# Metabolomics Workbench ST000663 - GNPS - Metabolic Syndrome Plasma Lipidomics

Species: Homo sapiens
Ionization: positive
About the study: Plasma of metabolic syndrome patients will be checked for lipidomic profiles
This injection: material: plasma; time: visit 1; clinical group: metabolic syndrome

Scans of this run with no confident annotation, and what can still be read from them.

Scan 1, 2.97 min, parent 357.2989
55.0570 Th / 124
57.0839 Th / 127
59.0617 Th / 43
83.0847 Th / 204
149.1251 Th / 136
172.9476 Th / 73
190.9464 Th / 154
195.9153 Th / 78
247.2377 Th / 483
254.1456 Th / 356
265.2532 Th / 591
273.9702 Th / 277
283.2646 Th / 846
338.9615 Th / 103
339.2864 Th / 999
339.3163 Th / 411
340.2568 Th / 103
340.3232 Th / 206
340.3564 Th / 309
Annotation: Composition C21H41O4+; not identified further.

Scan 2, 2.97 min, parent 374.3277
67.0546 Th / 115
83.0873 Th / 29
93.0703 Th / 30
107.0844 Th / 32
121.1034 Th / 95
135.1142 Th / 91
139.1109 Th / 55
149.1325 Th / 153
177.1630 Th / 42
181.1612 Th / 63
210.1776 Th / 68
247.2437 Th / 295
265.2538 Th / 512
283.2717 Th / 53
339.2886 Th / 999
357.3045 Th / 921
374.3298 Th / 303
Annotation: Ion formula probably C21H44NO4+. This ion alone may not settle the call. (p = 0.64).
Peaks:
67.0546 = C5H7+
149.1325 = C11H17+
247.2437 = C18H31+
265.2538 = C18H33O+
339.2886 = C21H39O3+ (H2O + NH3 lost)
374.3298 = C21H44NO4+ (precursor)

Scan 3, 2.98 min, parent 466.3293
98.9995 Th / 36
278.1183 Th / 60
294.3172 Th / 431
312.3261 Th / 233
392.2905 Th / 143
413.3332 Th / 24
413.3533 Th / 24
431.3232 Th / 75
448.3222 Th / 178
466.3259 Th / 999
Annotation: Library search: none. Formula candidates: C23H49NO6P+, score 0.78. Top candidate: [M+H]+ of C23H48NO6P. Under C23H49NO6P+: fragments: 448.3222 C23H47NO5P+, 312.3261 C20H42NO+, 294.3172 C20H40N+. Losses from the precursor: H2O to 448.3222.

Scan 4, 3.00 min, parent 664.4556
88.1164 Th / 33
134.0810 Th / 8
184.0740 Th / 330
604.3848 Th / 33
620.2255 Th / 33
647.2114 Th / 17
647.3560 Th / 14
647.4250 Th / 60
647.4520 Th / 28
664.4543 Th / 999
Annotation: Likely formula C34H66NO9P ([M+H]+, ion C34H67NO9P+). Likely class: Glycerophospholipids. This scan alone may not settle the call. (p = 0.72).
Peaks:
184.0740 = C5H15NO4P+
664.4543 = C34H67NO9P+ (precursor)

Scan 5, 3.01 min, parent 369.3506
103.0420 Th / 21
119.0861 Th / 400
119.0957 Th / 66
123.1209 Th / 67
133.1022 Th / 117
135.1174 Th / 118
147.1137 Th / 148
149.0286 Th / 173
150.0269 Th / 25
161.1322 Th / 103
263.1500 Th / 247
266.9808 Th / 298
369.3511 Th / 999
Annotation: Composition C27H45+; not identified further. This scan alone may not settle the call.

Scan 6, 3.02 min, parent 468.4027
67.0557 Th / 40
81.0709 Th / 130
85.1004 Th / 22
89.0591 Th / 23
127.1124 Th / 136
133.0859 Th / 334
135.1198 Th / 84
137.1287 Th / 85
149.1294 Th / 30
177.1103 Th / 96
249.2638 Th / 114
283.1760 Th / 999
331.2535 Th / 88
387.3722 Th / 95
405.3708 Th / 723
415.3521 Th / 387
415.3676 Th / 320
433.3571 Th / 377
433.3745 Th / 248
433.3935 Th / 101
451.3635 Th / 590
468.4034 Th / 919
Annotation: Ion formula probably C28H54NO4+. This scan alone may not settle the call.

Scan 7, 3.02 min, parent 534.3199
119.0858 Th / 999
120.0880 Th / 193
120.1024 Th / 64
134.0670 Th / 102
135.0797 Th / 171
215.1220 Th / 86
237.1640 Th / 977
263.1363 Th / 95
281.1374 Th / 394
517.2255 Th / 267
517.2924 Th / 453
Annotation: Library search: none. No formula scored well. Small ions: 120.1024 C5H14NO2+, 119.0858 C9H11+.

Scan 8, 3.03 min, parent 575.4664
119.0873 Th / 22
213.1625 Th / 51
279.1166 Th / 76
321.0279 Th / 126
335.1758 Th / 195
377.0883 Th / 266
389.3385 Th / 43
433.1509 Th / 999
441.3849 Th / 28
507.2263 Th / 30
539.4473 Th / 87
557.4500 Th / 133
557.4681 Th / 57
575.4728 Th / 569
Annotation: Ion formula probably C36H63O5+. This spectrum alone may not be enough to confirm it. Much of the strong signal is not assigned to this ion.

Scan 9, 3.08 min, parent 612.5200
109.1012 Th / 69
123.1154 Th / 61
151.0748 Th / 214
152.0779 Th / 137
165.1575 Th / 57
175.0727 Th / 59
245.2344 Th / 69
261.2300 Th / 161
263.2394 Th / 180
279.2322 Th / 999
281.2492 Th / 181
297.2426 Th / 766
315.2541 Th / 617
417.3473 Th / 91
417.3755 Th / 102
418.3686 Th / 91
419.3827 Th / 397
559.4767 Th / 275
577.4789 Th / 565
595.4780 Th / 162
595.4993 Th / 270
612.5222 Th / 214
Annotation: Ion formula probably C36H70NO6+.
Peaks:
109.1012 = C8H13+
151.0748 = C9H11O2+
279.2322 = C18H31O2+
281.2492 = C18H33O2+
297.2426 = C18H33O3+
315.2541 = C18H35O4+
559.4767 = C36H63O4+ (2 H2O + NH3 lost)
612.5222 = C36H70NO6+ (precursor)

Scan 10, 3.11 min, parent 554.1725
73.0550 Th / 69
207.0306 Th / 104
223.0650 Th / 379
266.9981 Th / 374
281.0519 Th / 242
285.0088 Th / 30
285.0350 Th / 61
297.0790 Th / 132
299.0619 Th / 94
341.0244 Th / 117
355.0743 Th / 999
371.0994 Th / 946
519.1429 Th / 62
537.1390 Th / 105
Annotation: Reads as siloxane background ion. (p = 0.95)

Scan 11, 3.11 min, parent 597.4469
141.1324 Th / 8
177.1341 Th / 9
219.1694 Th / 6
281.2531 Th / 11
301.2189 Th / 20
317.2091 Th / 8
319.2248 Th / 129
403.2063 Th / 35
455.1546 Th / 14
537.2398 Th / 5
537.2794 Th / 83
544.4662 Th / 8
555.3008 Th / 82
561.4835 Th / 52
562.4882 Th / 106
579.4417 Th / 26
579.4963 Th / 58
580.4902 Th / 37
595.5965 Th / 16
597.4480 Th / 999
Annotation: Composition C36H62NaO5+; not identified further. This ion alone may not settle the call.

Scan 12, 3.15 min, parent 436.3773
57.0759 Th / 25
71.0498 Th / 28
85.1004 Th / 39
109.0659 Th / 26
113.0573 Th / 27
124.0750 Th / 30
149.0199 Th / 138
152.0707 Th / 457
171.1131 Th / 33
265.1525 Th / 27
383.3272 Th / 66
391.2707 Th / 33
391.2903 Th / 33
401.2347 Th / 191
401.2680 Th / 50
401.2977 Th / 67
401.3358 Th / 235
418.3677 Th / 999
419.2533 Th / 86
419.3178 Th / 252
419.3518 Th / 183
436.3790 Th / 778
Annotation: Composition C27H50NO3+; not identified further. This scan alone may not settle the call. (p = 0.92).
Peaks:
152.0707 = C8H10NO2+
418.3677 = C27H48NO2+ (H2O lost)
419.3518 = C27H47O3+ (NH3 lost)
436.3790 = C27H50NO3+ (precursor)

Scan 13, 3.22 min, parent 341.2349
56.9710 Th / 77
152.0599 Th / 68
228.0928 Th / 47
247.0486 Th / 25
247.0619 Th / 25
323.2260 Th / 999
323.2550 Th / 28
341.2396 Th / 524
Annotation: Reads as calcium adduct ion (CaC18H37O3+). (p = 0.53)

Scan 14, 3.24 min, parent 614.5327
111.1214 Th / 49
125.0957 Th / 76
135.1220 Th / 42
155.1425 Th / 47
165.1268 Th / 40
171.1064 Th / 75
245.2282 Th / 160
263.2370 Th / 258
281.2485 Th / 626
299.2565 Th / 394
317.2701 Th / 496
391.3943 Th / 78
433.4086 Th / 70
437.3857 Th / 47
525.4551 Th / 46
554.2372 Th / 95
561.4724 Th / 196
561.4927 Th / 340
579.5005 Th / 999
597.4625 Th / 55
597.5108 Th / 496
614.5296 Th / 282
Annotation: Likely formula C36H68O6 ([M+NH4]+, ion C36H72NO6+). (p = 0.87).
Peaks:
125.0957 = C8H13O+
155.1425 = C10H19O+
165.1268 = C11H17O+
245.2282 = C18H29+
263.2370 = C18H31O+
281.2485 = C18H33O2+
317.2701 = C18H37O4+
391.3943 = C27H51O+
561.4927 = C36H65O4+ (2 H2O + NH3 lost)
579.5005 = C36H67O5+ (H2O + NH3 lost)
597.5108 = C36H69O6+ (NH3 lost)
614.5296 = C36H72NO6+ (precursor)

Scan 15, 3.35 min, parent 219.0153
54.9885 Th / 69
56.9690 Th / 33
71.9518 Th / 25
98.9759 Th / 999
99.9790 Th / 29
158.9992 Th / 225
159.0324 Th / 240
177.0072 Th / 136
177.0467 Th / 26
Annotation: Reads as metal adduct ion. (p = 0.66)

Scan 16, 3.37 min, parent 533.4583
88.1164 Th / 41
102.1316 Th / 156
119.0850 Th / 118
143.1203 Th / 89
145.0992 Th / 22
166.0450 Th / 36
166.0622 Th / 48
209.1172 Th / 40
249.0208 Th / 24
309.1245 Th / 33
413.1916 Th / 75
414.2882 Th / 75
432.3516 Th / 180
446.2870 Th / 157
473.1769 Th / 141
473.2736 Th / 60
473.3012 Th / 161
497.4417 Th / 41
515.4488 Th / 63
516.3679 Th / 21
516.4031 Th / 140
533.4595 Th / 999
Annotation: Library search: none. No formula scored well. Losses from the precursor: H2O to 515.4488, 2 H2O to 497.4417. Small ions: 119.0850 C9H11+.

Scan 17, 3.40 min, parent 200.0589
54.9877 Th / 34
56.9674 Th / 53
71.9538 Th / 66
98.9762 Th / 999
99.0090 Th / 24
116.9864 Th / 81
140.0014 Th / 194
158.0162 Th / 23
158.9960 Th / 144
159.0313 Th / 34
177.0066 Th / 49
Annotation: Reads as calcium adduct ion (CaC7H14NO3+). (p = 0.58)

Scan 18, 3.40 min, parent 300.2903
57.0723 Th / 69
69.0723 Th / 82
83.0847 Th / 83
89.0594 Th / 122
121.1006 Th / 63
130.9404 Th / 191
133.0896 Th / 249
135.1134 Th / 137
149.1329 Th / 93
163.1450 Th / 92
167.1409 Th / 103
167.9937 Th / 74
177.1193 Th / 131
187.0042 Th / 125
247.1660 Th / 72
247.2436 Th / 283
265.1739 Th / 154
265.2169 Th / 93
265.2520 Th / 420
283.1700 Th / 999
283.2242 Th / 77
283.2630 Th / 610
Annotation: Composition C18H38NO2+; not identified further.

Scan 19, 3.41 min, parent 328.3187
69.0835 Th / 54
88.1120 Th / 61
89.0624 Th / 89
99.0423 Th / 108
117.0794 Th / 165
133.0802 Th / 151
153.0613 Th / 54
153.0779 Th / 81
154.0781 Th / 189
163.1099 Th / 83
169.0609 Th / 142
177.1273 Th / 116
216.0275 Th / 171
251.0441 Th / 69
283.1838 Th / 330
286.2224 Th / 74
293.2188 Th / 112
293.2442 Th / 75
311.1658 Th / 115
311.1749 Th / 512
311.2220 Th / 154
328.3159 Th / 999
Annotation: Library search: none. No formula scored well. Small ions: 88.1120 C5H14N+.

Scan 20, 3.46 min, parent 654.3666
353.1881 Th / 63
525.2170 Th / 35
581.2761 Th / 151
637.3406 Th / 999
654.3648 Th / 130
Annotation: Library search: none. Formula candidates: C28H57NNaO14+, score 0.16. Losses from the precursor: NH3 to 637.3406.

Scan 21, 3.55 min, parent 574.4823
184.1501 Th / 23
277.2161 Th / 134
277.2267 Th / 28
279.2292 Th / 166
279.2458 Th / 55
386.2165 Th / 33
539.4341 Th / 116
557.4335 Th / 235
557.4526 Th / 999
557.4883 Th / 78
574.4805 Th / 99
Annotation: Composition C36H64NO4+; not identified further. This scan alone may not settle the call.

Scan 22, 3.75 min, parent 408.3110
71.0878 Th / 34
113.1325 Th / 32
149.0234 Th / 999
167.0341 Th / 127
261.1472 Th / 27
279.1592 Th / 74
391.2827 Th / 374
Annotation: Likely formula C24H38O4 ([M+NH4]+, ion C24H42NO4+). Likely class: Benzene and substituted derivatives. (p = 0.87).
Structure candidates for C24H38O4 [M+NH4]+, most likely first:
0.30 Bis(2-ethylhexyl) terephthalate, CCCCC(CC)COC(=O)c1ccc(C(=O)OCC(CC)CCCC)cc1
0.09 bis(2-ethylhexyl) benzene-1,3-dicarboxylate, CCCCC(CC)COC(=O)c1cccc(C(=O)OCC(CC)CCCC)c1
0.06 dioctyl benzene-1,4-dicarboxylate, CCCCCCCCOC(=O)c1ccc(C(=O)OCCCCCCCC)cc1
0.04 bis(6-methylheptyl) benzene-1,3-dicarboxylate, CC(C)CCCCCOC(=O)c1cccc(C(=O)OCCCCCC(C)C)c1
0.04 dioctyl benzene-1,3-dicarboxylate, CCCCCCCCOC(=O)c1cccc(C(=O)OCCCCCCCC)c1
0.47 something else
Peaks:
149.0234 = C8H5O3+
167.0341 = C8H7O4+
279.1592 = C16H23O4+
391.2827 = C24H39O4+ (NH3 lost)
